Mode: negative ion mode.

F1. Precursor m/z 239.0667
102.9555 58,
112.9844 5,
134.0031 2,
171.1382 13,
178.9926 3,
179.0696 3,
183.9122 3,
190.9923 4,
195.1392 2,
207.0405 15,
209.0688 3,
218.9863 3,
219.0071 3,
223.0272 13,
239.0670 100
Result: Ion formula probably C10H11N2O5-. The spectrum may be mixed. Elutes at 442 s. CE 40.

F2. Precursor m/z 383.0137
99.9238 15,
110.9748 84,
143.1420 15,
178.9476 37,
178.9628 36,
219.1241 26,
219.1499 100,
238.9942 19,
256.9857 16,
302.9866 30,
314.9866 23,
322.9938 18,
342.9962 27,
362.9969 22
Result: Likely inorganic or metal-containing ion. This scan alone may not settle the call. The spectrum may be mixed. Elutes at 442 s. CE 40.

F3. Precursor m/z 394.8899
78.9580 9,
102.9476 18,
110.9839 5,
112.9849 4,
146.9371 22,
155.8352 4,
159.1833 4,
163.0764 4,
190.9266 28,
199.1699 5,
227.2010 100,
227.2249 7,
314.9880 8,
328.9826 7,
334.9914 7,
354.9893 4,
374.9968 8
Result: Likely inorganic or metal-containing ion. This scan alone may not settle the call. The spectrum may be mixed. Elutes at 443 s. CE 40.

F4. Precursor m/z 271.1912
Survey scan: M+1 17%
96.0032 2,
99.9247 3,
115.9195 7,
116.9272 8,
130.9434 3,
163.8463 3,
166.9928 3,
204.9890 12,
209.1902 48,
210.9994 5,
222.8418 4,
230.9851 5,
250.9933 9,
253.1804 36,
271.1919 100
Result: A weak lead: FA 15:1;O2, C15H28O4, [M-H]-. Elutes at 443 s. CE 40.
Assigned peaks: 271.1919 C15H27O4- (precursor); 253.1804 C15H25O3- (H2O lost); 209.1902 C14H25O- (CH2O3 lost)

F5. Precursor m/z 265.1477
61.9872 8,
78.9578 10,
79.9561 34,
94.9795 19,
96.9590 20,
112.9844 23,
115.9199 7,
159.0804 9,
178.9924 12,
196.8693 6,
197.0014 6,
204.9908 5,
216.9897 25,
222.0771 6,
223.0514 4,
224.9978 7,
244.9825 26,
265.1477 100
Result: Ion formula probably C12H25O4S-. The spectrum may be mixed. Elutes at 444 s. CE 40.

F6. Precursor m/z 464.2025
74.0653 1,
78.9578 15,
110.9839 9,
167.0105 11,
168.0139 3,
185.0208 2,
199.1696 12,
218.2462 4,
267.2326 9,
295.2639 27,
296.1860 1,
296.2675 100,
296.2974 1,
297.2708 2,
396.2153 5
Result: Ion formula probably C18H36NNaO9P-. Another ion of the same compound would help confirm this. The spectrum may be mixed. Elutes at 445 s. CE 40.

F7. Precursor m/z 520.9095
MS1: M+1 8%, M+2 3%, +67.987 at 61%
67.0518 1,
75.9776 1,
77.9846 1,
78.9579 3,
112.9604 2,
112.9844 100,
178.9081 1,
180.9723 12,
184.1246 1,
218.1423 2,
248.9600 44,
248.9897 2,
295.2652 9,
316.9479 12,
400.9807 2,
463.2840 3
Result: Likely inorganic or metal-containing ion. Elutes at 445 s. CE 40.

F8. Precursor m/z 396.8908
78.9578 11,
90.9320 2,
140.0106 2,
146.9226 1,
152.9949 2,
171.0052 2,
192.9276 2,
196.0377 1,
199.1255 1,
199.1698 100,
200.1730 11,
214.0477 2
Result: Likely inorganic or metal-containing ion. This scan alone may not settle the call. The spectrum may be mixed. Elutes at 445 s. CE 40.

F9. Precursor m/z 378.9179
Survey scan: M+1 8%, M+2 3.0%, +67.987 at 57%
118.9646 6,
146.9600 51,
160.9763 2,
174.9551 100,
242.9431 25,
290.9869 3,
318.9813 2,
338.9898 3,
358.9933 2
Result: Likely inorganic or metal-containing ion. Elutes at 446 s. CE 40.

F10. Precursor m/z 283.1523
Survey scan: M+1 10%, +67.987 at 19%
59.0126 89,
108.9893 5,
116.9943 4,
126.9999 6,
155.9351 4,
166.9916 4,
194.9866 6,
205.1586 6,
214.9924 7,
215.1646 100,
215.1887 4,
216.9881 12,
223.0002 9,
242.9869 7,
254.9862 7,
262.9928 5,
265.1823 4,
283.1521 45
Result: [M-H+HCOONa]- of C12H24O3; a weak lead is 3-hydroxylauric acid, CCCCCCCCCC(O)CC(=O)O or something close to it. Another ion of the same compound would help confirm this. Elutes at 446 s. CE 40.
Assigned peaks: 283.1521 C13H24NaO5- (precursor); 215.1646 C12H23O3- (CHNaO2 lost); 126.9999 C3H4NaO4-; 108.9893 C3H2NaO3-; 59.0126 C2H3O2-

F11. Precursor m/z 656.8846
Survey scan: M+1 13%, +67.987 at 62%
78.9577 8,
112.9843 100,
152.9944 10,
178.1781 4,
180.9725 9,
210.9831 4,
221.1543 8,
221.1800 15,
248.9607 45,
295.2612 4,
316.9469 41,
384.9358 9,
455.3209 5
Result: Likely inorganic or metal-containing ion. Elutes at 446 s. CE 40.

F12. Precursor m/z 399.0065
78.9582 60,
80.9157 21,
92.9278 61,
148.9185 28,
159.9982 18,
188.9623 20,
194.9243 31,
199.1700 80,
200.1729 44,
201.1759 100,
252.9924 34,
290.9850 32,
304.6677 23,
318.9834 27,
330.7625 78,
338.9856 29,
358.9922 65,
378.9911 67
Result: Likely inorganic or metal-containing ion. This scan alone may not settle the call. The spectrum may be mixed. Elutes at 446 s. CE 40.

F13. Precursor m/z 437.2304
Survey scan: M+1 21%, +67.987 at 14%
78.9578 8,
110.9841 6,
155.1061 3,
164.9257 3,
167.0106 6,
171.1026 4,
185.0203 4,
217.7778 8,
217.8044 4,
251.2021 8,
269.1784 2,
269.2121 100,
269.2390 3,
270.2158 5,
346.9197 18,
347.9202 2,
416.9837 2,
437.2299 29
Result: Ion formula probably C20H38O8P-. Elutes at 446 s. CE 40.
Assigned peaks: 437.2299 C20H38O8P- (precursor); 269.2121 C16H29O3-; 251.2021 C16H27O2-; 185.0203 C4H10O6P-; 171.1026 C9H15O3-; 167.0106 C4H8O5P-; 110.9841 CH4O4P-; 78.9578 O3P-

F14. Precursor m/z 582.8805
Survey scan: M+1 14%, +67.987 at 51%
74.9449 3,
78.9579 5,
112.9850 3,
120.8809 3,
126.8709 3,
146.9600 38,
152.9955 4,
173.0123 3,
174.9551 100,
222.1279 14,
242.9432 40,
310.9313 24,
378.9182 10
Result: Likely inorganic or metal-containing ion. Elutes at 446 s. CE 40.

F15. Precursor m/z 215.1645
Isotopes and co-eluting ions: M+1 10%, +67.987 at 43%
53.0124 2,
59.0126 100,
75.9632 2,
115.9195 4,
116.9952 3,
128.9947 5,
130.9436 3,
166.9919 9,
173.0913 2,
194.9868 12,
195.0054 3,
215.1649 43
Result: Candidate ion formulas, none certain: C12H23O3- (33% of fragment height). Elutes at 446 s. CE 40.

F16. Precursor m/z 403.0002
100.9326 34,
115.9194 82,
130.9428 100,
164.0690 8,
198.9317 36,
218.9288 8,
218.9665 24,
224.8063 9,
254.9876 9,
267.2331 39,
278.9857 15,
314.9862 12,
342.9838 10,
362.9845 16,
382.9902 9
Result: Likely inorganic or metal-containing ion. The spectrum may be mixed. Elutes at 447 s. CE 40.

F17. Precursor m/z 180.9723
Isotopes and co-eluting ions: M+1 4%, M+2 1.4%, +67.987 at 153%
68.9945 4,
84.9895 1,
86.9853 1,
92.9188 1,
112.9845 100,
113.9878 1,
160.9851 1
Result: Likely inorganic or metal-containing ion. Elutes at 447 s. CE 40.

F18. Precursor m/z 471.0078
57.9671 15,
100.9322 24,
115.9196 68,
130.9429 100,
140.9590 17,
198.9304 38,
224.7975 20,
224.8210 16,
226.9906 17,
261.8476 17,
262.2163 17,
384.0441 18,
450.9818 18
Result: Likely inorganic or metal-containing ion. The spectrum may be mixed. Elutes at 447 s. CE 40.

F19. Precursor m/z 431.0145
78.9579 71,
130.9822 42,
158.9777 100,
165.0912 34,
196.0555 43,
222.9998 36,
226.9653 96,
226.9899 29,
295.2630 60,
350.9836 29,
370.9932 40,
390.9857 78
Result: Likely inorganic or metal-containing ion. The spectrum may be mixed. Elutes at 448 s. CE 40.

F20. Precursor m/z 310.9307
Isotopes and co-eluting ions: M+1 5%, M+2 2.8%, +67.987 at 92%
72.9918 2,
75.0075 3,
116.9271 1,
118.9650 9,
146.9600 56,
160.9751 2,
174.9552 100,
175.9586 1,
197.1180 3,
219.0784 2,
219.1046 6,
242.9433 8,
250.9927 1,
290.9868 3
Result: Likely inorganic or metal-containing ion. Elutes at 448 s. CE 40.

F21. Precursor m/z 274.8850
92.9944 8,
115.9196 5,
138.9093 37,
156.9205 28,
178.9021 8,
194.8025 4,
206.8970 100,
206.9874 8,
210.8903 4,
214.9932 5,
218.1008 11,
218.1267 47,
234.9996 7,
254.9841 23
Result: Likely inorganic or metal-containing ion. The spectrum may be mixed. Elutes at 448 s. CE 40.

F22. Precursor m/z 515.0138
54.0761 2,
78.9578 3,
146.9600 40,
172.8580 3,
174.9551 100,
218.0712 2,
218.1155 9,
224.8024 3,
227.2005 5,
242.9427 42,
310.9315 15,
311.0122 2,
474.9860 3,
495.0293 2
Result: Likely inorganic or metal-containing ion. The spectrum may be mixed. Elutes at 448 s. CE 40.

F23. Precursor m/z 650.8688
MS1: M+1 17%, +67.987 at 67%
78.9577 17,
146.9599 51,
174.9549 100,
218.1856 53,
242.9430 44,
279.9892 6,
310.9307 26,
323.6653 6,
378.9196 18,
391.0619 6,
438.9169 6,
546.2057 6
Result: Likely inorganic or metal-containing ion. Elutes at 449 s. CE 40.

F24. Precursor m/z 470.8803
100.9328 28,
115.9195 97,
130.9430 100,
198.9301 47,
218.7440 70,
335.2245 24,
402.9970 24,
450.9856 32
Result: Likely inorganic or metal-containing ion. The spectrum may be mixed. Elutes at 449 s. CE 40.

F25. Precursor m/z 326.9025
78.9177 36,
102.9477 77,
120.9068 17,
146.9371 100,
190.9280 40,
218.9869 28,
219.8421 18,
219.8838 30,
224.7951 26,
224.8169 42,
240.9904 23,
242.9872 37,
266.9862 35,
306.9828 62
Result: Likely inorganic or metal-containing ion. The spectrum may be mixed. Elutes at 449 s. CE 40.

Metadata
Source: Edwardsiella tarda
Acquired on: Agilent 6470A
Sample metadata: strain: ATCC 15947; material: Bacterial cells; time: 5 h; medium: M9 minimal medium; treatment: exogenous L-arginine; sample source: Wild-type
Title: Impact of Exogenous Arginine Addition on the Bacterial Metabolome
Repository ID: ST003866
